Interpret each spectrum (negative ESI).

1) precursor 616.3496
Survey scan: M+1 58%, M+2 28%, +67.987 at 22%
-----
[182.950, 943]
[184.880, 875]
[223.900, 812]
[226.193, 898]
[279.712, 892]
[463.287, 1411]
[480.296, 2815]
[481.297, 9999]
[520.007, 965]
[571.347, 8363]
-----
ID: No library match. Ranked ion formulas (unconfirmed): C34H50NO9- (68% of fragment height). Observed at 1.5 min. Collision energy 35.

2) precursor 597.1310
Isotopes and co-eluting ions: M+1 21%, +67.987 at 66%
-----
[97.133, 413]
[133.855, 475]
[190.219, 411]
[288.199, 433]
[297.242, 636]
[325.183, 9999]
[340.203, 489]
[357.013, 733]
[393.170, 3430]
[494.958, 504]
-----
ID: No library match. Ranked ion formulas (unconfirmed): C19H35O17P2- (75% of fragment height). Observed at 1.9 min. Collision energy 35.

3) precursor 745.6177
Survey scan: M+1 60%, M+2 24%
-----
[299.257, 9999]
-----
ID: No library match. Ranked ion formulas (unconfirmed): C43H85O9- (100% of fragment height); C50H81O4- (100% of fragment height); C42H86N2O6P- (100% of fragment height). Observed at 2.0 min. Collision energy 35.

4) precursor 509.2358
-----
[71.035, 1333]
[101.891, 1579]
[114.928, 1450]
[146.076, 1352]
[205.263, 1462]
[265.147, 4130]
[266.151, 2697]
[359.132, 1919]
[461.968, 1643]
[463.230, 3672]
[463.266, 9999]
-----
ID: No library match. Ranked ion formulas (unconfirmed): C28H34FN4O2S- (72% of fragment height). Precursor loses CH2O2 to 463.230. The spectrum may be mixed. Observed at 1.8 min. Collision energy 35.

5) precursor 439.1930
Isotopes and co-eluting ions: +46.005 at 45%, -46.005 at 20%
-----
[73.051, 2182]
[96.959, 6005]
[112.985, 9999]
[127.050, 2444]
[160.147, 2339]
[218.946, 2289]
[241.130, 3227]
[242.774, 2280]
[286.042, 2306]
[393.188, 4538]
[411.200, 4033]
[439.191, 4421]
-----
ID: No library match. No confident formula. Precursor loses CO to 411.200, CH2O2 to 393.188. Observed at 1.6 min. Collision energy 35.

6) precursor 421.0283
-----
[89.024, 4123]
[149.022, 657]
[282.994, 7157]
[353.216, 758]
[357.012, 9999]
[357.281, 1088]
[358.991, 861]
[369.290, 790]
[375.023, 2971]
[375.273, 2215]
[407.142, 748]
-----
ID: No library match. Ranked ion formulas (unconfirmed): C15H9N4O11- (69% of fragment height). Precursor loses CH2O2 + H2O to 357.012. The spectrum may be mixed. Observed at 2.0 min. Collision energy 35.

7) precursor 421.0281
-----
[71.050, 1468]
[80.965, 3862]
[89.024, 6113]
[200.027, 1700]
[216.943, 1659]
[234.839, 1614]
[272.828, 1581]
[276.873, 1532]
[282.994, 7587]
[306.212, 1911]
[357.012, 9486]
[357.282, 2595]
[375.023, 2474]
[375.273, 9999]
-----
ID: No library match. No confident formula. Precursor loses CH2O2 + H2O to 357.012. The spectrum may be mixed. Observed at 1.9 min. Collision energy 35.

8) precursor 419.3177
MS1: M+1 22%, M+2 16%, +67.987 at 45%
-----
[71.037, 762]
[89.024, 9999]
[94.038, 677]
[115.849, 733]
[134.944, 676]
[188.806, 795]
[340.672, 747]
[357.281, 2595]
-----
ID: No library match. Ranked ion formulas (unconfirmed): C26H43O4- (48% of fragment height). Top candidate: [M-H]- of C26H44O4. If C26H43O4-: peaks explained: 357.281 C24H37O2-, 89.024 C3H5O3-. Observed at 1.5 min. Collision energy 35.

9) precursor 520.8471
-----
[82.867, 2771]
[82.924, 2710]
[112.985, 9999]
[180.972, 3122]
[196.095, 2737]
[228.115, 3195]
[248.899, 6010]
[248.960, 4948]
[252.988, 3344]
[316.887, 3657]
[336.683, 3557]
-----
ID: Likely inorganic or metal-containing ion. The spectrum may be mixed. Observed at 1.5 min. Collision energy 35.

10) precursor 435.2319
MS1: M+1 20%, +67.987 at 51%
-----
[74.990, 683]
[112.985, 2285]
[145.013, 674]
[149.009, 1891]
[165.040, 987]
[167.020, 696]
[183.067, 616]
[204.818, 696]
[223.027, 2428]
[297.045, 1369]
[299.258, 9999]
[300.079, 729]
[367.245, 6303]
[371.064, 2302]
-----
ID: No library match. Ranked ion formulas (unconfirmed): C19H35N2O9- (57% of fragment height). Observed at 2.0 min. Collision energy 35.

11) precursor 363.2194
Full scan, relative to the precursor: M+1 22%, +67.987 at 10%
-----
[61.988, 830]
[158.978, 1021]
[239.788, 340]
[248.909, 422]
[255.232, 9999] <C16H31O2- loss of C2H4O3S>
[363.220, 4982] <C18H35O5S- precursor>
-----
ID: Tentative composition C18H35O5S-. This scan alone may not settle the call. Observed at 2.2 min. Collision energy 35.
Candidates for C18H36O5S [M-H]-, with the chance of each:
- 2-hexadecanoyloxyethanesulfonic acid, CCCCCCCCCCCCCCCC(=O)OCCS(=O)(=O)O 0.22
- C=C(OCC(CCCCCCCCCC)OS(=O)(=O)O)C(C)(C)C 0.05
- 1-hydroxyethylsulfonyl hexadecanoate, CCCCCCCCCCCCCCCC(=O)OS(=O)(=O)C(C)O 0.04
- not listed 0.69

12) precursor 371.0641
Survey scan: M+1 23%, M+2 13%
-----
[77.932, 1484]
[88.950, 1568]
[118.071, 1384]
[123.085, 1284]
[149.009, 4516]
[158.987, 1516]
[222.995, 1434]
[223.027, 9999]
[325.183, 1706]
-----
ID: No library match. Ranked ion formulas (unconfirmed): C16H14F3N2O3S- (73% of fragment height). Observed at 1.9 min. Collision energy 35.

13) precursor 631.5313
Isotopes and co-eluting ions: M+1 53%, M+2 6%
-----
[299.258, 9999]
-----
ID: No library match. Ranked ion formulas (unconfirmed): C40H71O5- (52% of fragment height). Observed at 2.2 min. Collision energy 35.

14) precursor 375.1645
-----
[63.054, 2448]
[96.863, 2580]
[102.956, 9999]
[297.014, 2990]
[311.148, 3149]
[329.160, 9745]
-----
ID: Tentative composition C17H27O9-. This scan alone may not settle the call. Much of the strong signal is not assigned to this ion. The spectrum may be mixed. Observed at 2.2 min. Collision energy 35.

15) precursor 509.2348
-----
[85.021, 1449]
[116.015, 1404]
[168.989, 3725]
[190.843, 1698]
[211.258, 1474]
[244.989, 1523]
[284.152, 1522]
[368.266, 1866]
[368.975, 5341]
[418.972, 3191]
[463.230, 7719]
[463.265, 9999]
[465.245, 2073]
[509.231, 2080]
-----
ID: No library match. No confident formula. Precursor loses CH2O2 to 463.230. The spectrum may be mixed. Observed at 1.7 min. Collision energy 35.

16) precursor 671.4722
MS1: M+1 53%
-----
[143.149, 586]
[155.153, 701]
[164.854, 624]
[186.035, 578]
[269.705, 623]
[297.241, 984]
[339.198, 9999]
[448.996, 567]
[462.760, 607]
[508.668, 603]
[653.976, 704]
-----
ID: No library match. Ranked ion formulas (unconfirmed): C37H67O10- (37% of fragment height). Observed at 2.1 min. Collision energy 35.

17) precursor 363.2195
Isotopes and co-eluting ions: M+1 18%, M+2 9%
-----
[61.988, 752]
[255.232, 9999] <C16H31O2- loss of C2H4O3S>
[363.219, 5346] <C18H35O5S- precursor>
-----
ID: Ion C18H35O5S-, likely [M-H]- of C18H36O5S; structure open. Observed at 2.1 min. Collision energy 35.
Candidates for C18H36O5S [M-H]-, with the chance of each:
- 2-hexadecanoyloxyethanesulfonic acid, CCCCCCCCCCCCCCCC(=O)OCCS(=O)(=O)O 0.35
- C=C(OCC(CCCCCCCCCC)OS(=O)(=O)O)C(C)(C)C 0.07
- 1-hydroxyethylsulfonyl hexadecanoate, CCCCCCCCCCCCCCCC(=O)OS(=O)(=O)C(C)O 0.06
- not listed 0.52

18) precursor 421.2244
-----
[80.965, 8886] <HO3S->
[89.024, 662] <C3H5O3->
[166.955, 576]
[210.022, 460]
[282.994, 1352]
[345.192, 803] <C17H29O7- loss of C3H8S>
[353.198, 1950]
[357.012, 1583]
[357.262, 1174] <C20H37O5- loss of O2S>
[357.283, 766]
[375.022, 505]
[375.201, 784]
[375.273, 8344]
[421.225, 9999] <C20H37O7S- precursor>
-----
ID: Ion C20H37O7S-, likely [M-H]- of C20H38O7S; structure open. The spectrum may be mixed. Observed at 1.9 min. Collision energy 35.
Candidates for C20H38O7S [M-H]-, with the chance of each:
- Docusate, CCCCC(CC)COC(=O)CC(C(=O)OCC(CC)CCCC)S(=O)(=O)O 0.26
- 1,4-dioctoxy-1,4-dioxobutane-2-sulfonic acid, CCCCCCCCOC(=O)CC(C(=O)OCCCCCCCC)S(=O)(=O)O 0.10
- 2,3-bis(2-ethylhexyl)-2-sulfobutanedioic acid, CCCCC(CC)CC(C(=O)O)C(CC(CC)CCCC)(C(=O)O)S(=O)(=O)O 0.08
- not listed 0.56

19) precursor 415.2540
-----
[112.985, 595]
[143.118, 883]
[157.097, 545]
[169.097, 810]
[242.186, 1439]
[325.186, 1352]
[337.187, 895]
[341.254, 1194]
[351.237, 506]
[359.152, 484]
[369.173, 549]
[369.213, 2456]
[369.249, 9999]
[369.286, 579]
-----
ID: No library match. No confident formula. Precursor loses CH2O2 to 369.249. The spectrum may be mixed. Observed at 1.8 min. Collision energy 35.

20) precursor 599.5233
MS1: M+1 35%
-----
[299.258, 9999] <C18H35O3->
[300.261, 977]
-----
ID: Ion formula C36H71O6-; adduct and structure open. This scan alone may not settle the call. Observed at 2.2 min. Collision energy 35.

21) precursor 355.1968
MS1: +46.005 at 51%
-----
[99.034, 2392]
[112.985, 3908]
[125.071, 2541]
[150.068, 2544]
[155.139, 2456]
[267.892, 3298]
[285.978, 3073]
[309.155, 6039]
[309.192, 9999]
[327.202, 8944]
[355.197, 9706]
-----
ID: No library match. No confident formula. Precursor loses CO to 327.202, CH2O2 to 309.192, C2H6O to 309.155. Observed at 1.8 min. Collision energy 35.

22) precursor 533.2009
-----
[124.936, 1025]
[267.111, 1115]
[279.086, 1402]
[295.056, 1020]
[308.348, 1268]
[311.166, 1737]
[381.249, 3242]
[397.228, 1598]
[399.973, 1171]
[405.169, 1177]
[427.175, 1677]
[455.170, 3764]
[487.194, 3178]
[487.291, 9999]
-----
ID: Tentative composition C27H33O11-. This scan alone may not settle the call. Much of the strong signal is not assigned to this ion. Observed at 1.9 min. Collision energy 35.

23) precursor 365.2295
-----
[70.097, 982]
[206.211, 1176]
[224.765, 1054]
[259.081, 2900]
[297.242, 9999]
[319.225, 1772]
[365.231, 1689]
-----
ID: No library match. Ranked ion formulas (unconfirmed): C21H33O5- (48% of fragment height). The spectrum may be mixed. Observed at 2.0 min. Collision energy 35.

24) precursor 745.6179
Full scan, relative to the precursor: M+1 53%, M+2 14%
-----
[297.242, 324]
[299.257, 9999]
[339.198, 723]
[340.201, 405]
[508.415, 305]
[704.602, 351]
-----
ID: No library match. Ranked ion formulas (unconfirmed): C42H86N2O6P- (74% of fragment height). Observed at 2.0 min. Collision energy 35.

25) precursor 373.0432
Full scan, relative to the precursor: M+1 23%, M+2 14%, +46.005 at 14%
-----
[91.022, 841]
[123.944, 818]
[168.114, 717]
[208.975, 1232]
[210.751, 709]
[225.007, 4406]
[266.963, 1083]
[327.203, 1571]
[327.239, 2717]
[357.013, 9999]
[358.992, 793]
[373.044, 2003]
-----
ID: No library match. Ranked ion formulas (unconfirmed): C16H13N4O3S2- (63% of fragment height). Observed at 1.9 min. Collision energy 35.

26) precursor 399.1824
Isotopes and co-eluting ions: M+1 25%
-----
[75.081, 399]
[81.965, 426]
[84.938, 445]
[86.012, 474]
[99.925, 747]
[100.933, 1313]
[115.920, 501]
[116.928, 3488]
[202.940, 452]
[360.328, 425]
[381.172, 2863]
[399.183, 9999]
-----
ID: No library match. No confident formula. Precursor loses H2O to 381.172. Observed at 2.1 min. Collision energy 35.

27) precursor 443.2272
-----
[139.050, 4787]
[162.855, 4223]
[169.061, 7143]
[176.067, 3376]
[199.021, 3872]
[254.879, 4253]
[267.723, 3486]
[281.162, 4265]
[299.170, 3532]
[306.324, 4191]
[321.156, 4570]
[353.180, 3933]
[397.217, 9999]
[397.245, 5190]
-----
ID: Tentative composition C19H39O9S-. Another ion of the same compound would help confirm this. Much of the strong signal is not assigned to this ion. The spectrum may be mixed. Observed at 1.7 min. Collision energy 35.

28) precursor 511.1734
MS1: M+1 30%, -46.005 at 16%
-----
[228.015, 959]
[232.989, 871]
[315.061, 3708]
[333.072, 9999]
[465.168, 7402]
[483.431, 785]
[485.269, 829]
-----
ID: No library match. Ranked ion formulas (unconfirmed): C23H31N2O9S- (84% of fragment height). Precursor loses CH2O2 to 465.168. Observed at 1.5 min. Collision energy 35.

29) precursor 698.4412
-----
[236.294, 3076]
[311.169, 9999]
[325.184, 6235]
[351.396, 3383] <C25H51->
[420.142, 3310]
[552.921, 3596]
[558.047, 3252]
[608.417, 3452]
-----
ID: Ion C33H60N7O9-, likely [M+HCOO]- of C32H59N7O7; structure open. Likely class: Carboxylic acids and derivatives. This scan alone may not settle the call. Observed at 1.8 min. Collision energy 35.

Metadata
Organism or sample type: Homo sapiens
MS platform: Obitrap ID-X Tribrid
Time: 834 days post-mortem
Clinical group: deceased body donor
Method: HILIC, negative ESI, metabolomics
Material: tibial bone
Decomposition stage: Skeletonised
Study: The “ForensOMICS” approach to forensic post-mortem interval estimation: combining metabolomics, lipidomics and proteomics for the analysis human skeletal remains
